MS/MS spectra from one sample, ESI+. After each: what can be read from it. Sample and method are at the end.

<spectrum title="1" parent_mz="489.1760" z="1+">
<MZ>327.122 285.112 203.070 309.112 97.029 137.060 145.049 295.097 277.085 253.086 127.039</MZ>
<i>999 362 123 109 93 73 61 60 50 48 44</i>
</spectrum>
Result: Ion formula probably C25H29O10+. Likely class: 2-arylbenzofuran flavonoids. Retention 4.7 min.
Peak formulas, by exact mass: 97.029 = C5H5O2+; 127.039 = C6H7O3+; 137.060 = C8H9O2+; 145.049 = C6H9O4+; 203.070 = C12H11O3+; 253.086 = C16H13O3+; 285.112 = C17H17O4+; 295.097 = C18H15O4+; 309.112 = C19H17O4+; 327.122 = C19H19O5+

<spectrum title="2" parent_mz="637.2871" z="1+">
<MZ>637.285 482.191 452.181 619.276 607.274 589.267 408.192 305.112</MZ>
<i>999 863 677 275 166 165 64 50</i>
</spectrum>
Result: Neutral losses: H2O to 619.276. Tentative formulas, best first: C33H41N4O9+ (80% of fragment height). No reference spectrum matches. Retention 4.7 min.

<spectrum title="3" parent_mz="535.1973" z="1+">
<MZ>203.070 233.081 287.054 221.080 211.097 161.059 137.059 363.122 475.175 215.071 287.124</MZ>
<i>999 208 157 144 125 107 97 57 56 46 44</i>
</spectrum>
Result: No confident formula. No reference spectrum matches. Retention 4.7 min.

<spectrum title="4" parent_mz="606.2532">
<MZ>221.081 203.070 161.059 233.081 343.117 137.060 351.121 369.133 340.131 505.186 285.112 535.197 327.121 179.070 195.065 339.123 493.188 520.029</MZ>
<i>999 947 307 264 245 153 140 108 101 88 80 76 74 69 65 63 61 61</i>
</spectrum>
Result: Ion formula probably C28H41NNaO12+. This ion alone may not settle the call. Retention 4.7 min.
Peak formulas, by exact mass: 137.060 = C8H9O2+; 161.059 = C10H9O2+; 179.070 = C10H11O3+; 195.065 = C10H11O4+; 203.070 = C12H11O3+; 221.081 = C12H13O4+; 233.081 = C13H13O4+; 285.112 = C17H17O4+; 343.117 = C19H19O6+

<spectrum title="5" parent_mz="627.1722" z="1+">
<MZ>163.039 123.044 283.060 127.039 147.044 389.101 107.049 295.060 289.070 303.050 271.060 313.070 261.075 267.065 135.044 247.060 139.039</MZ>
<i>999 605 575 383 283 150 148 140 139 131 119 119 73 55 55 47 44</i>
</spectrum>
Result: C31H31O14+; most likely C31H30O14 as [M+H]+. No structure assigned. Retention 4.7 min.
Peak formulas, by exact mass: 107.049 = C7H7O+; 123.044 = C7H7O2+; 127.039 = C6H7O3+; 135.044 = C8H7O2+; 139.039 = C7H7O3+; 147.044 = C9H7O2+; 163.039 = C9H7O3+; 247.060 = C13H11O5+; 261.075 = C14H13O5+; 267.065 = C16H11O4+; 271.060 = C15H11O5+; 283.060 = C16H11O5+; 289.070 = C15H13O6+; 295.060 = C17H11O5+; 303.050 = C15H11O7+; 313.070 = C17H13O6+; 389.101 = C23H17O6+

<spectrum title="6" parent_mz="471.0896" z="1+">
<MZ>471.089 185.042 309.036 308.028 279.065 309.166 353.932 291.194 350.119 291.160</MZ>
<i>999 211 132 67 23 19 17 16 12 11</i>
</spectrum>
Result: Likely Kaempferol-3-O-glucoside, O=c1c(OC2OC(CO)C(O)C(O)C2O)c(-c2ccc(O)cc2)oc2cc(O)cc(O)c12 or a close isomer (C21H20O11, [M+Na]+). Retention 4.7 min.
Possible structures for C21H20O11 [M+Na]+ (probability): Kaempferol-3-O-glucoside, O=c1c(OC2OC(CO)C(O)C(O)C2O)c(-c2ccc(O)cc2)oc2cc(O)cc(O)c12 (0.79); something else (0.21)
Peak formulas, by exact mass: 185.042 = C6H10NaO5+; 279.065 = C17H11O4+; 308.028 = C15H9NaO6+•; 471.089 = precursor

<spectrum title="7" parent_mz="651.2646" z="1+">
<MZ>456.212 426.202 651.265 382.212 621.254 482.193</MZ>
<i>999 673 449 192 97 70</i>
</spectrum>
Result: Ion formula probably C33H39N4O10+. A better scan would help confirm this. Retention 4.7 min.
Peak formulas, by exact mass: 382.212 = C22H28N3O3+; 426.202 = C23H28N3O5+; 456.212 = C24H30N3O6+; 621.254 = C32H37N4O9+ (loss of CH2O); 651.265 = precursor

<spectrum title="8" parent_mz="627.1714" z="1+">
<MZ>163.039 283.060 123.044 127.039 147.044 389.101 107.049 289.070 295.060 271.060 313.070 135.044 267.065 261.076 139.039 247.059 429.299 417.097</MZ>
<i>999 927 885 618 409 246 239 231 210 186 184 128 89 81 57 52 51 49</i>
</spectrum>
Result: C31H31O14+; most likely C31H30O14 as [M+H]+. No structure assigned. Retention 4.7 min.
Peak formulas, by exact mass: 107.049 = C7H7O+; 123.044 = C7H7O2+; 127.039 = C6H7O3+; 135.044 = C8H7O2+; 139.039 = C7H7O3+; 147.044 = C9H7O2+; 163.039 = C9H7O3+; 247.059 = C13H11O5+; 261.076 = C14H13O5+; 267.065 = C16H11O4+; 271.060 = C15H11O5+; 283.060 = C16H11O5+; 289.070 = C15H13O6+; 295.060 = C17H11O5+; 313.070 = C17H13O6+; 389.101 = C23H17O6+; 417.097 = C24H17O7+

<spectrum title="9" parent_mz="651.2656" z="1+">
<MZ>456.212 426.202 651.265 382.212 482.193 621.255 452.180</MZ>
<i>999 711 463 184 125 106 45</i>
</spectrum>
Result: Ion formula probably C33H39N4O10+. A better scan would help confirm this. Retention 4.7 min.
Peak formulas, by exact mass: 382.212 = C22H28N3O3+; 426.202 = C23H28N3O5+; 452.180 = C24H26N3O6+; 456.212 = C24H30N3O6+; 482.193 = C25H28N3O7+; 621.255 = C32H37N4O9+ (loss of CH2O); 651.265 = precursor

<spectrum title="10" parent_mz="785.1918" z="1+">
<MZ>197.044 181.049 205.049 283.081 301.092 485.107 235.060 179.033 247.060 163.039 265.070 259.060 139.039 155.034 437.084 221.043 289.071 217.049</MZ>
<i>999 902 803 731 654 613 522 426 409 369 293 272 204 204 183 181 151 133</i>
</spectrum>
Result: Small ions: 155.034 C7H7O4+, 139.039 C7H7O3+. No confident formula. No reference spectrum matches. Retention 4.7 min.

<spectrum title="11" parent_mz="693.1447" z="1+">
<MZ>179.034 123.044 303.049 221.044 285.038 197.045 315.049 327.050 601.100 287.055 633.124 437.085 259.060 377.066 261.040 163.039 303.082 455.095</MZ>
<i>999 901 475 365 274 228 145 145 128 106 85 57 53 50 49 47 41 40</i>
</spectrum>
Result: C34H29O16+; most likely C34H28O16 as [M+H]+. No structure assigned. Retention 4.8 min.
Peak formulas, by exact mass: 123.044 = C7H7O2+; 163.039 = C9H7O3+; 179.034 = C9H7O4+; 197.045 = C9H9O5+; 221.044 = C11H9O5+; 259.060 = C14H11O5+; 261.040 = C13H9O6+; 285.038 = C15H9O6+; 287.055 = C15H11O6+; 303.049 = C15H11O7+; 327.050 = C17H11O7+; 377.066 = C21H13O7+; 633.124 = C32H25O14+ (loss of C2H4O2)

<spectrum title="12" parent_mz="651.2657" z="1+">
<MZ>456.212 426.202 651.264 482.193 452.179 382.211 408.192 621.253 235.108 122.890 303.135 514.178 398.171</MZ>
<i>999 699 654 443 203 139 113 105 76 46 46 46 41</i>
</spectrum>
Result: C33H39N4O10+; most likely C33H38N4O10 as [M+H]+. No structure assigned. A better scan would help confirm this. Retention 4.8 min.
Peak formulas, by exact mass: 235.108 = C12H15N2O3+; 303.135 = C16H19N2O4+; 382.211 = C19H30N2O6+•; 398.171 = C21H24N3O5+; 408.192 = C23H26N3O4+; 426.202 = C23H28N3O5+; 452.179 = C21H28N2O9+•; 456.212 = C24H30N3O6+; 482.193 = C25H28N3O7+; 651.264 = precursor

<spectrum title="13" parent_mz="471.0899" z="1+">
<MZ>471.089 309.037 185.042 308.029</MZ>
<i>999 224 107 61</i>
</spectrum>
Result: Likely Kaempferol-3-O-glucoside, O=c1c(OC2OC(CO)C(O)C(O)C2O)c(-c2ccc(O)cc2)oc2cc(O)cc(O)c12 or a close isomer (C21H20O11, [M+Na]+). Likely class: Flavonoids. Retention 4.8 min.
Possible structures for C21H20O11 [M+Na]+ (probability): Kaempferol-3-O-glucoside, O=c1c(OC2OC(CO)C(O)C(O)C2O)c(-c2ccc(O)cc2)oc2cc(O)cc(O)c12 (0.82); kaempferol 3-O-glucofuranoside, O=c1c(OC2OC(C(O)CO)C(O)C2O)c(-c2ccc(O)cc2)oc2cc(O)cc(O)c12 (0.04); something else (0.14)
Peak formulas, by exact mass: 185.042 = C6H10NaO5+; 308.029 = C15H9NaO6+•; 309.037 = C15H10NaO6+; 471.089 = precursor

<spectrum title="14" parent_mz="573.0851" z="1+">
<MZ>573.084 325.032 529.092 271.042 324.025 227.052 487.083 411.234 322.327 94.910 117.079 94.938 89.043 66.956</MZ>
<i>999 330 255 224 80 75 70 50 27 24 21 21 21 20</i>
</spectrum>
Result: [M+Na]+ of C24H22O15; a weak lead is Quercetin 3-O-malonylglucoside, O=C(O)CC(=O)OCC1OC(Oc2c(-c3ccc(O)c(O)c3)oc3cc(O)cc(O)c3c2=O)C(O)C(O)C1O or something close to it. Retention 4.8 min.
Possible structures for C24H22O15 [M+Na]+ (probability): Quercetin 3-O-malonylglucoside, O=C(O)CC(=O)OCC1OC(Oc2c(-c3ccc(O)c(O)c3)oc3cc(O)cc(O)c3c2=O)C(O)C(O)C1O (0.55); O=C(O)CC(=O)OC1C(O)C(CO)OC(Oc2c(-c3ccc(O)c(O)c3)oc3cc(O)cc(O)c3c2=O)C1O (0.07); O=C(O)CC(=O)OC1C(Oc2c(-c3ccc(O)c(O)c3)oc3cc(O)cc(O)c3c2=O)OC(CO)C(O)C1O (0.05); something else (0.33)
Peak formulas, by exact mass: 227.052 = C8H12NaO6+; 271.042 = C9H12NaO8+; 324.025 = C15H9NaO7+•; 325.032 = C15H10NaO7+; 487.083 = C21H20NaO12+ (loss of C3H2O3); 573.084 = precursor

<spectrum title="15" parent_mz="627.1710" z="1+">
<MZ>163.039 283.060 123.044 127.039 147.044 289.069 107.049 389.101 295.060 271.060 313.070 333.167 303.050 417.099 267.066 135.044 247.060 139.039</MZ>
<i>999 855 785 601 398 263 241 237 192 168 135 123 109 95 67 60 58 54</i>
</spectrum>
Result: C31H31O14+; most likely C31H30O14 as [M+H]+. No structure assigned. Retention 4.8 min.
Peak formulas, by exact mass: 107.049 = C7H7O+; 123.044 = C7H7O2+; 127.039 = C6H7O3+; 135.044 = C8H7O2+; 139.039 = C7H7O3+; 147.044 = C9H7O2+; 163.039 = C9H7O3+; 247.060 = C13H11O5+; 271.060 = C15H11O5+; 283.060 = C16H11O5+; 295.060 = C17H11O5+; 303.050 = C15H11O7+

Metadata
Organism or sample type: Dryopteris
Instrument: Orbitrap Fusion
Study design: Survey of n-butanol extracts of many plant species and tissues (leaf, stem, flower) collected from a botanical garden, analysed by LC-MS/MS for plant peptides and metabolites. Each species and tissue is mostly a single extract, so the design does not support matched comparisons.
Material: leaf
Setting: botanical garden, adult live plants
Title: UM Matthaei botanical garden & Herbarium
